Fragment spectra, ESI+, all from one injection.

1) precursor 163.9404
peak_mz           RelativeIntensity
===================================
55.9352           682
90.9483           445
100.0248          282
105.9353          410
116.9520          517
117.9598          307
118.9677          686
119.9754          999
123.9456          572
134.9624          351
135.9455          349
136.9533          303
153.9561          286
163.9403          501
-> Likely inorganic or metal-containing ion. Confidence 0.80. Elutes at 1.2 min.

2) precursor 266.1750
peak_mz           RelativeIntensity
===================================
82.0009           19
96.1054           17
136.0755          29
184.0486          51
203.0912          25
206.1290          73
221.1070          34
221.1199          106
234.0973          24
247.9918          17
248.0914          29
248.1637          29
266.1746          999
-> Best ion formula, uncertain: C15H24NO3+. Elutes at 1.3 min.

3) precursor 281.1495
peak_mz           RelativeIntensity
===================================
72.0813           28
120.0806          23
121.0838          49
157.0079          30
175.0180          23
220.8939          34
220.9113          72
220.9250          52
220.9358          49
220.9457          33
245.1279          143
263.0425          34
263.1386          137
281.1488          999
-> Composition C14H21N2O4+; not identified further. This scan alone may not settle the call. Elutes at 1.3 min.

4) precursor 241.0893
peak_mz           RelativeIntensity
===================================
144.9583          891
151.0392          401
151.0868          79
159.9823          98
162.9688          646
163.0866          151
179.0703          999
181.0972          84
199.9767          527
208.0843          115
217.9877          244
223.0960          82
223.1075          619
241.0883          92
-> No confident formula. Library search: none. Elutes at 1.3 min.

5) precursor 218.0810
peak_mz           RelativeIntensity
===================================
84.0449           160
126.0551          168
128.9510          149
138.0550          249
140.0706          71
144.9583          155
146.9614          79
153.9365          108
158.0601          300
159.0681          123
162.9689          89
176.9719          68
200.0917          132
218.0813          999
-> C12H12NO3+; most likely C12H11NO3 as [M+H]+. No structure assigned. Elutes at 1.4 min.

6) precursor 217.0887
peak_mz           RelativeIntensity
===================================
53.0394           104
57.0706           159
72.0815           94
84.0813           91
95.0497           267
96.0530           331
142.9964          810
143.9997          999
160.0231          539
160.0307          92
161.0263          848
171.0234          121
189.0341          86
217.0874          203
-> Likely magnesium adduct ion: MgC4H16N3O4Na+. Confidence 0.55. Elutes at 1.5 min.

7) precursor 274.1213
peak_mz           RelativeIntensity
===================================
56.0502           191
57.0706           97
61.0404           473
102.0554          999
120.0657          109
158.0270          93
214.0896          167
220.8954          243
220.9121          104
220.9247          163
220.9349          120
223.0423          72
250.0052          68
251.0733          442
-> By mass alone: 120.0657 C4H10NO3+, 102.0554 C4H8NO2+, 57.0706 C4H9+, 56.0502 C3H6N+. No confident formula. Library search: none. Elutes at 1.5 min.

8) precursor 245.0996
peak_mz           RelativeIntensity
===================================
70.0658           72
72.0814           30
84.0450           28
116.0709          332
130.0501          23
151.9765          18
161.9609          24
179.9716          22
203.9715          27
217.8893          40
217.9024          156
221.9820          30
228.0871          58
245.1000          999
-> By mass alone: 116.0709 C5H10NO2+, 84.0450 C4H6NO+, 72.0814 C4H10N+, 70.0658 C4H8N+. Often a marker: 70.0658 (proline immonium); isomers are possible. No confident formula. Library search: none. Elutes at 1.5 min.

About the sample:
Source given for the study: environmental samples
Preparation in this study: PPL solid-phase extraction of DOM; reversed-phase LC-MS/MS, mostly positive mode, on Orbitrap instruments (Q Exactive, Q Exactive HF, LTQ Orbitrap Elite, ID-X).
Material: algae extract 45% in marine DOM
Method: laboratory 8
Extract: PPL solid-phase extraction
Dataset: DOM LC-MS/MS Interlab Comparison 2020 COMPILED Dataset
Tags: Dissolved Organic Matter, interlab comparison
